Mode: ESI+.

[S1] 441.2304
441.2319;100 (precursor) | 169.1342;51 (C9H17N2O+) | 244.1248;50 | 227.1010;33 (C10H15N2O4+) | 110.0678;27 | 312.0932;26 | 344.1786;24 (C15H26N3O6+ loss of C5H7NO) | 357.1245;23 | 197.1325;22 (C15H17+) | 363.0931;21 | 181.0961;20 (C9H13N2O2+) | 393.2091;19 (C19H29N4O5+ loss of CH4O2) | 361.0512;17 | 283.1022;16 (C11H15N4O5+)
ID: Ion C20H33N4O7+, likely [M+H]+ of C20H32N4O7; structure open. This scan alone may not settle the call. Elutes at 1.8 min.

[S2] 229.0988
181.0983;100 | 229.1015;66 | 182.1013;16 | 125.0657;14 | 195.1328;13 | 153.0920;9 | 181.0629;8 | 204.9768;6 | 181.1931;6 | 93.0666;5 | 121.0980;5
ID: Composition C10H17N2O2S+; not identified further. This scan alone may not settle the call. Elutes at 2.0 min.

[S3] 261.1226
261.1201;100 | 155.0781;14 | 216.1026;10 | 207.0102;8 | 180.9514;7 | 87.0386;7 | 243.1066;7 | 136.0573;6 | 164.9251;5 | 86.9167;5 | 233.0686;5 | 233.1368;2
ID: Composition C14H17N2O3+; not identified further. This scan alone may not settle the call. Elutes at 1.6 min.

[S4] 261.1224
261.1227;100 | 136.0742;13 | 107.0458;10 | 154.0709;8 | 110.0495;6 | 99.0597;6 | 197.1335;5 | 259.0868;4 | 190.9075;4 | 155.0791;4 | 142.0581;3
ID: Tentatively cyclo(tyrosyl-prolyl), O=C1NC(Cc2ccc(O)cc2)C(=O)N2CCCC12 or a related isomer (C14H16N2O3, [M+H]+). Elutes at 1.6 min.

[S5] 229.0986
181.0948;100 (C9H13N2O2+ loss of CH4S) | 229.1025;43 | 95.0841;6 (C7H11+) | 104.0537;6 (C4H10NS+)
ID: Ion C10H17N2O2S+, likely [M+H]+ of C10H16N2O2S; structure open. This scan alone may not settle the call. Elutes at 2.1 min.
Ranked candidates for C10H16N2O2S [M+H]+: cyclo(methionylpropyl), CSCCC1NC(=O)C2CCCN2C1=O, p=0.23; other, p=0.77

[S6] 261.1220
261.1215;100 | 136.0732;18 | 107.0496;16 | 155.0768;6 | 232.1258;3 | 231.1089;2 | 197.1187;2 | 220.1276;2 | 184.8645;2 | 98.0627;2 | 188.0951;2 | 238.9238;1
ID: Composition C14H17N2O3+; not identified further. This scan alone may not settle the call. Elutes at 1.9 min.

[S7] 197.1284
197.1277;100 (precursor) | 120.0804;18 (C8H10N+ loss of C2H7NO2) | 98.0605;5 (C5H8NO+ loss of C5H9NO) | 190.9855;5 | 155.1016;4 | 141.1448;4 | 157.9736;4 | 169.1205;4
ID: Tentative composition C10H17N2O2+. Elutes at 1.7 min.

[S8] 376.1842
261.1196;100 (C14H17N2O3+) | 376.1870;66 (precursor) | 233.1274;39 (C13H17N2O2+) | 116.0726;25 | 353.1746;19 | 262.1160;17 (C13H16N3O3+) | 269.0816;16 (C16H13O4+) | 356.2440;16 | 371.0771;15 | 260.3060;14 | 338.6797;9 | 336.3905;8 | 251.1412;7 (C18H19O+) | 332.0833;6
ID: Tentatively Pro-Tyr-Pro, O=C(NC(Cc1ccc(O)cc1)C(=O)N1CCCC1C(=O)O)C1CCCN1 or a related isomer (C19H25N3O5, [M+H]+). This scan alone may not settle the call. Elutes at 1.8 min.
Ranked candidates for C19H25N3O5 [M+H]+: Pro-Tyr-Pro, O=C(NC(Cc1ccc(O)cc1)C(=O)N1CCCC1C(=O)O)C1CCCN1, p=0.69; other, p=0.31

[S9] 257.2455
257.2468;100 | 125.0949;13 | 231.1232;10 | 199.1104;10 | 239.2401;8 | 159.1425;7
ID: Tentative composition C16H33O2+. This scan alone may not settle the call. Elutes at 1.4 min.

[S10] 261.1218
261.1199;100 (precursor) | 107.0487;11 (C7H7O+) | 136.0746;7 (C8H10NO+) | 155.0806;6 (C7H11N2O2+) | 245.0855;3 | 233.1253;3 (C13H17N2O2+ loss of CO)
ID: Tentatively cyclo(tyrosyl-prolyl), O=C1NC(Cc2ccc(O)cc2)C(=O)N2CCCC12 or a related isomer (C14H16N2O3, [M+H]+). Class: Carboxylic acids and derivatives. Elutes at 1.5 min.
Ranked candidates for C14H16N2O3 [M+H]+: cyclo(tyrosyl-prolyl), O=C1NC(Cc2ccc(O)cc2)C(=O)N2CCCC12, p=0.51; O=C1NC(C2CC2)C(=O)NC1Cc1ccc(O)cc1, p=0.05; other, p=0.44

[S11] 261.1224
261.1225;100 (precursor) | 136.0757;22 (C8H10NO+) | 233.1260;9 (C13H17N2O2+ loss of CO) | 175.0860;8 (C10H11N2O+ loss of C4H6O2) | 155.0791;7 (C7H11N2O2+) | 245.0874;7 | 188.1043;6 (C12H14NO+ loss of C2H3NO2) | 245.0558;5 | 137.0760;4 | 153.0713;4 | 244.1084;4 | 147.0379;4 | 156.0862;3 | 231.1023;3
ID: Ion C14H17N2O3+, likely [M+H]+ of C14H16N2O3; structure open. Elutes at 1.8 min.

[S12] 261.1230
261.1208;100 (precursor) | 233.1284;11 (C13H17N2O2+ loss of CO) | 136.0754;11 (C8H10NO+) | 155.0775;7 | 107.0499;5 (C7H7O+) | 219.0903;5 | 183.0690;4 | 197.1227;4 | 147.0417;3 (C9H7O2+) | 246.0985;2
ID: Ion C14H17N2O3+, likely [M+H]+ of C14H16N2O3; structure open. Elutes at 1.7 min.
Ranked candidates for C14H16N2O3 [M+H]+: cyclo(tyrosyl-prolyl), O=C1NC(Cc2ccc(O)cc2)C(=O)N2CCCC12, p=0.15; other, p=0.85

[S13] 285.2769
285.2786;100 (precursor) | 151.1478;32 (C11H19+) | 103.0743;26 (C5H11O2+) | 191.1764;23 | 111.1164;21 (C8H15+) | 89.0610;20 | 269.1251;19 | 283.2480;16 | 196.1706;14 | 265.2480;7
ID: Tentatively stearic acid, CCCCCCCCCCCCCCCCCC(=O)O or a related isomer (C18H36O2, [M+H]+). Elutes at 1.6 min.
Ranked candidates for C18H36O2 [M+H]+: stearic acid, CCCCCCCCCCCCCCCCCC(=O)O, p=0.52; ethyl hexadecanoate, CCCCCCCCCCCCCCCC(=O)OCC, p=0.06; other, p=0.42

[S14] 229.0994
181.0957;100 (C9H13N2O2+ loss of CH4S) | 229.1002;42 (precursor) | 125.0728;8 | 182.0971;6
ID: Ion C10H17N2O2S+, likely [M+H]+ of C10H16N2O2S; structure open. This scan alone may not settle the call. Elutes at 2.1 min.
Ranked candidates for C10H16N2O2S [M+H]+: cyclo(methionylpropyl), CSCCC1NC(=O)C2CCCN2C1=O, p=0.31; other, p=0.69

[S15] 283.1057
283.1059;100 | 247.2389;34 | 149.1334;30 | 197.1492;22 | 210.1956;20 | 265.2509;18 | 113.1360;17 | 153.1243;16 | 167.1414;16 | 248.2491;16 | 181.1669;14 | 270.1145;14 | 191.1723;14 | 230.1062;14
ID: Tentative composition C14H16N2NaO3+. This ion alone may not settle the call. Some main peaks are unassigned, so the spectrum may be mixed. Elutes at 1.8 min.

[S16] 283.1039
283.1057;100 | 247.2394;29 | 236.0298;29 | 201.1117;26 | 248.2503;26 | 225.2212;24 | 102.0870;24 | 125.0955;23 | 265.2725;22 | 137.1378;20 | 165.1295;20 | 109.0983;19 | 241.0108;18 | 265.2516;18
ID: Composition C14H16N2NaO3+; not identified further. This ion alone may not settle the call. Some main peaks are unassigned, so the spectrum may be mixed. Elutes at 1.7 min.

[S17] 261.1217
261.1203;100 (precursor) | 155.0792;15 (C7H11N2O2+) | 107.0496;15 (C7H7O+) | 245.0928;12 (C13H13N2O3+ loss of CH4) | 136.0746;9 (C8H10NO+) | 175.0876;9 (C10H11N2O+ loss of C4H6O2) | 123.1185;7 | 244.9318;7 | 188.1028;6 | 259.2575;6 | 139.0916;5 | 201.1557;5 | 219.2617;2
ID: Tentatively cyclo(tyrosyl-prolyl), O=C1NC(Cc2ccc(O)cc2)C(=O)N2CCCC12 or a related isomer (C14H16N2O3, [M+H]+). This scan alone may not settle the call. Elutes at 1.7 min.
Ranked candidates for C14H16N2O3 [M+H]+: cyclo(tyrosyl-prolyl), O=C1NC(Cc2ccc(O)cc2)C(=O)N2CCCC12, p=0.39; O=C1NC(C2CC2)C(=O)NC1Cc1ccc(O)cc1, p=0.03; other, p=0.58

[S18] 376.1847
261.1237;100 (C14H17N2O3+) | 233.1281;79 (C13H17N2O2+) | 279.1304;26 (C14H19N2O4+ loss of C5H7NO) | 136.0509;18 (C6H6N3O+) | 166.0263;17 | 116.0717;15 (C5H10NO2+) | 234.1127;15 (C13H16NO3+) | 262.1298;15 | 100.1123;15 (C6H14N+) | 280.1125;14 | 280.1355;12 | 335.1743;11 | 308.1861;10 (C17H26NO4+ loss of C2N2O) | 180.1318;10 (C6H18N3O3+)
ID: [M+H]+ of C19H25N3O5; probably Pro-Tyr-Pro, O=C(NC(Cc1ccc(O)cc1)C(=O)N1CCCC1C(=O)O)C1CCCN1 or a near isomer. Elutes at 1.9 min.
Ranked candidates for C19H25N3O5 [M+H]+: Pro-Tyr-Pro, O=C(NC(Cc1ccc(O)cc1)C(=O)N1CCCC1C(=O)O)C1CCCN1, p=0.70; other, p=0.30

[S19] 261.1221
261.1214;100 (precursor) | 155.0814;18 (C7H11N2O2+) | 201.0495;7 | 136.0749;7 (C8H10NO+) | 129.0586;7 | 199.0617;6 | 219.0751;5 (C11H11N2O3+ loss of C3H6) | 237.9410;5 | 107.0492;5 (C7H7O+) | 227.1216;4 | 245.0891;3 (C13H13N2O3+ loss of CH4) | 216.0933;3 | 107.1235;1
ID: Tentatively cyclo(tyrosyl-prolyl), O=C1NC(Cc2ccc(O)cc2)C(=O)N2CCCC12 or a related isomer (C14H16N2O3, [M+H]+). This scan alone may not settle the call. Elutes at 1.6 min.
Ranked candidates for C14H16N2O3 [M+H]+: cyclo(tyrosyl-prolyl), O=C1NC(Cc2ccc(O)cc2)C(=O)N2CCCC12, p=0.57; other, p=0.43

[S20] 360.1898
360.1920;100 (precursor) | 245.1251;75 (C14H17N2O2+) | 263.1378;67 (C14H19N2O3+ loss of C5H7NO) | 217.1314;19 (C13H17N2O+) | 246.1312;15 | 195.1196;15 | 169.0710;12 | 244.1237;11 | 215.0107;10 | 116.0658;10 | 102.0386;9 | 110.0730;8 | 301.1339;8 | 330.0490;7
ID: Ion C19H26N3O4+, likely [M+H]+ of C19H25N3O4; structure open. This scan alone may not settle the call. Elutes at 2.2 min.
Ranked candidates for C19H25N3O4 [M+H]+: Pro-Phe-Pro, O=C(NC(Cc1ccccc1)C(=O)N1CCCC1C(=O)O)C1CCCN1, p=0.33; Phe-Pro-Pro, NC(Cc1ccccc1)C(=O)N1CCCC1C(=O)N1CCCC1C(=O)O, p=0.13; other, p=0.54

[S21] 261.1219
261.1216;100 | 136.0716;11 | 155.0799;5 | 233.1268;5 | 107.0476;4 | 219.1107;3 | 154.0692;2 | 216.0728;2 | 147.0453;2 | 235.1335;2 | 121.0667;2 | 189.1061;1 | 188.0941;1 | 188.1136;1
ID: Composition C14H17N2O3+; not identified further. May be an in-source fragment. Elutes at 1.9 min.

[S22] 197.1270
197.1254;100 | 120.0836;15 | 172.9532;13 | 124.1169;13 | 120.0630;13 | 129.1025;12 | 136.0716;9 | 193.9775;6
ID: Composition C10H17N2O2+; not identified further. This scan alone may not settle the call. Elutes at 1.7 min.

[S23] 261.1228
261.1217;100 (precursor) | 98.0630;19 | 245.0941;9 | 188.1052;8 (C12H14NO+ loss of C2H3NO2) | 197.1066;7 (C13H13N2+ loss of CH2O2 + H2O) | 136.0770;6 (C8H10NO+) | 116.0716;5 (C5H10NO2+) | 155.0732;5 | 210.9516;4 | 233.1269;4 (C13H17N2O2+ loss of CO) | 107.0442;2 (C2H7N2O3+)
ID: Tentative composition C14H17N2O3+. Elutes at 1.6 min.

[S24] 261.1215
261.1218;100 (precursor) | 175.0739;11 (C11H11O2+ loss of C3H6N2O) | 153.0665;10 (C7H9N2O2+) | 244.0553;8 | 107.0487;7 (C7H7O+) | 259.1028;6 | 206.1108;5 | 234.1115;5 (C13H16NO3+ loss of HCN) | 254.9324;5 | 197.1230;4 | 198.1346;4 | 106.0287;2 (C6H4NO+) | 233.1226;2
ID: Tentatively cyclo(tyrosyl-prolyl), O=C1NC(Cc2ccc(O)cc2)C(=O)N2CCCC12 or a related isomer (C14H16N2O3, [M+H]+). This scan alone may not settle the call. Elutes at 1.6 min.
Ranked candidates for C14H16N2O3 [M+H]+: cyclo(tyrosyl-prolyl), O=C1NC(Cc2ccc(O)cc2)C(=O)N2CCCC12, p=0.57; O=C1NC(C2CC2)C(=O)NC1Cc1ccc(O)cc1, p=0.06; other, p=0.37

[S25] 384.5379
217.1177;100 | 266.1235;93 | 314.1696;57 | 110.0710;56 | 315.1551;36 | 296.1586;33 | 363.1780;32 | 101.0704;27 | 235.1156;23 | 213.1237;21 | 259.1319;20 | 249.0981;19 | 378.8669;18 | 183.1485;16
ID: By mass alone: 101.0704 C4H9N2O+. No confident formula. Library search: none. Elutes at 2.2 min.

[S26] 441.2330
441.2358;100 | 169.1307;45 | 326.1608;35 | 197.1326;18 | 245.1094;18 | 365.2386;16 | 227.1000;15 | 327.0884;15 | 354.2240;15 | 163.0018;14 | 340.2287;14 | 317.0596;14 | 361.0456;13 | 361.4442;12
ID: Composition C20H33N4O7+; not identified further. This scan alone may not settle the call. Elutes at 1.8 min.

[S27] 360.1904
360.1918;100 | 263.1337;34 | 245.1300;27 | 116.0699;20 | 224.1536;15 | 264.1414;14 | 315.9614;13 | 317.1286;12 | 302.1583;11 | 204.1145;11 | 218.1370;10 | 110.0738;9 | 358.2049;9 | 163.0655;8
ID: Ion C19H26N3O4+, likely [M+H]+ of C19H25N3O4; structure open. Elutes at 2.1 min.

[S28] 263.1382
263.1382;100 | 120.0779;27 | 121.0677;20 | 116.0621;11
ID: Tentative composition C14H19N2O3+. Elutes at 2.2 min.
Ranked candidates for C14H18N2O3 [M+H]+: C=CCNC(=O)NC(Cc1ccccc1)C(=O)OC, p=0.10; other, p=0.90

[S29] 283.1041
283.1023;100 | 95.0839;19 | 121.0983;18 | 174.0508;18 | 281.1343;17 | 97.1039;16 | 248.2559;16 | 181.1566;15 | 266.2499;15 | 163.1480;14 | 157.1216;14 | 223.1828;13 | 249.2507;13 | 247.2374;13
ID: Composition C14H16N2NaO3+; not identified further. This ion alone may not settle the call. Elutes at 1.9 min.

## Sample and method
Species: Staphylococcus aureus
Instrument: maXis
Extract: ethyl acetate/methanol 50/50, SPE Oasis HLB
Clinical group: atopic dermatitis
Material: bacterial isolate extract
Study: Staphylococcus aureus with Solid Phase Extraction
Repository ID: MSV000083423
